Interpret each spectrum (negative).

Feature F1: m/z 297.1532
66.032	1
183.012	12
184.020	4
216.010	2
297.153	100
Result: Likely metal adduct ion.

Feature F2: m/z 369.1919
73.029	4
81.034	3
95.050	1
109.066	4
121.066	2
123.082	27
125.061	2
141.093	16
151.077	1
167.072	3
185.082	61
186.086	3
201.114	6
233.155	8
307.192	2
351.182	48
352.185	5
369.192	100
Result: Ion formula probably C19H29O7-.
Peak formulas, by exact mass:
- 369.192 = precursor
- 351.182 = C19H27O6-
- 233.155 = C15H21O2-
- 201.114 = C10H17O4-
- 185.082 = C9H13O4-
- 167.072 = C9H11O3-
- 141.093 = C8H13O2-
- 123.082 = C8H11O-
- 109.066 = C7H9O-
- 81.034 = C5H5O-
- 73.029 = C3H5O2-

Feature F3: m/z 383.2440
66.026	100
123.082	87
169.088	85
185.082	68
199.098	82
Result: Ion formula probably C21H35O6-.
Peak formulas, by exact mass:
- 199.098 = C10H15O4-
- 185.082 = C9H13O4-
- 169.088 = C9H13O3-
- 123.082 = C8H11O-

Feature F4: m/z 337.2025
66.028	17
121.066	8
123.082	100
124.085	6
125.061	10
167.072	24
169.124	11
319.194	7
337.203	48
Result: Ion formula probably C19H29O5-.
Peak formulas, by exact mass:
- 337.203 = precursor
- 169.124 = C10H17O2-
- 167.072 = C9H11O3-
- 123.082 = C8H11O-
- 121.066 = C8H9O-

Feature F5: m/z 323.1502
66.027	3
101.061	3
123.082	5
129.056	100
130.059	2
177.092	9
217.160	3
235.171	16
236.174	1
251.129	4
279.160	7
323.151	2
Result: Ion formula probably C17H23O6-.
Peak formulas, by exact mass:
- 323.151 = precursor
- 279.160 = C16H23O4-
- 251.129 = C14H19O4-
- 235.171 = C15H23O2-
- 177.092 = C11H13O2-
- 129.056 = C6H9O3-
- 123.082 = C8H11O-

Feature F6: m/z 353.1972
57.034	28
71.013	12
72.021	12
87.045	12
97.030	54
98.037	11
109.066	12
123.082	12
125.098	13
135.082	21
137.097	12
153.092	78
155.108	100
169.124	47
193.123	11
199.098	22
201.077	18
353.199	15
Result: Ion formula probably C19H29O6-.
Peak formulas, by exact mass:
- 353.199 = precursor
- 201.077 = C9H13O5-
- 199.098 = C10H15O4-
- 193.123 = C12H17O2-
- 169.124 = C10H17O2-
- 155.108 = C9H15O2-
- 153.092 = C9H13O2-
- 137.097 = C9H13O-
- 135.082 = C9H11O-
- 125.098 = C8H13O-
- 123.082 = C8H11O-
- 109.066 = C7H9O-
- 97.030 = C5H5O2-
- 87.045 = C4H7O2-
- 71.013 = C3H3O2-
- 57.034 = C3H5O-

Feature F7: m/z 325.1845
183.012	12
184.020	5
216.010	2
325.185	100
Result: [M-H]- of C18H30O3S; a weak lead is 4-dodecan-2-ylbenzenesulfonic acid, CCCCCCCCCCC(C)c1ccc(S(=O)(=O)O)cc1 or something close to it. Class: Benzene and substituted derivatives.
Chance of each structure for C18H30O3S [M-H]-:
- 10% 4-dodecan-3-ylbenzenesulfonic acid, CCCCCCCCCC(CC)c1ccc(S(=O)(=O)O)cc1
- 8% 4-dodecan-2-ylbenzenesulfonic acid, CCCCCCCCCCC(C)c1ccc(S(=O)(=O)O)cc1
- 4% 4-dodecan-5-ylbenzenesulfonic acid, CCCCCCCC(CCCC)c1ccc(S(=O)(=O)O)cc1
- 4% 4-dodecan-4-ylbenzenesulfonic acid, CCCCCCCCC(CCC)c1ccc(S(=O)(=O)O)cc1
- 3% 4-dodecan-6-ylbenzenesulfonic acid, CCCCCCC(CCCCC)c1ccc(S(=O)(=O)O)cc1
- 71% something else
Peak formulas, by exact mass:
- 325.185 = precursor
- 184.020 = C8H8O3S-•
- 183.012 = C8H7O3S-

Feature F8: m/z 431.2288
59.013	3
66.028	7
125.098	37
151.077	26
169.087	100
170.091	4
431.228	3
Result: Ion formula probably C21H35O9-.
Peak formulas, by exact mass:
- 431.228 = precursor
- 169.087 = C9H13O3-
- 151.077 = C9H11O2-
- 125.098 = C8H13O-

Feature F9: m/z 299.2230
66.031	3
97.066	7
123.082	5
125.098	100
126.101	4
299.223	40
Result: C17H31O4-; most likely C17H32O4 as [M-H]-. No structure assigned.
Chance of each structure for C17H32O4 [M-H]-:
- 34% 9-(6-methylheptoxy)-9-oxononanoic acid, CC(C)CCCCCOC(=O)CCCCCCCC(=O)O
- 5% 9-octoxy-9-oxononanoic acid, CCCCCCCCOC(=O)CCCCCCCC(=O)O (in silico)
- 61% something else
Peak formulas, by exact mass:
- 299.223 = precursor
- 125.098 = C8H13O-
- 123.082 = C8H11O-
- 97.066 = C6H9O-

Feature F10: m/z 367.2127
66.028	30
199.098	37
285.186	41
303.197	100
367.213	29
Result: Ion formula probably C20H31O6-.
Peak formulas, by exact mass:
- 367.213 = precursor
- 303.197 = C19H27O3-
- 285.186 = C19H25O2-
- 199.098 = C10H15O4-

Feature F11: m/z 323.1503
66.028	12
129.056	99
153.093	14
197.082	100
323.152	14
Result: Ion formula probably C17H23O6-.
Peak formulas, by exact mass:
- 323.152 = precursor
- 197.082 = C10H13O4-
- 153.093 = C9H13O2-
- 129.056 = C6H9O3-

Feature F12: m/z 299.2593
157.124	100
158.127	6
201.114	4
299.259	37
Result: C18H35O3-; most likely C18H36O3 as [M-H]-. No structure assigned.
Chance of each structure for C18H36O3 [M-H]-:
- 10% 9-hydroxynonyl nonanoate, CCCCCCCCC(=O)OCCCCCCCCCO
- 6% 2-hydroxyoctadecanoate, CCCCCCCCCCCCCCCCC(O)C(=O)O
- 84% something else
Peak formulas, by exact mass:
- 299.259 = precursor
- 157.124 = C9H17O2-

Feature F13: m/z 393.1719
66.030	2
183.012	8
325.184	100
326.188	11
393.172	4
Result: C19H30NaO5S-; most likely C18H30O3S as [M-H+HCOONa]-. No structure assigned. This ion alone may not settle the call.
Peak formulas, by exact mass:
- 393.172 = precursor
- 325.184 = C18H29O3S-
- 183.012 = C8H7O3S-
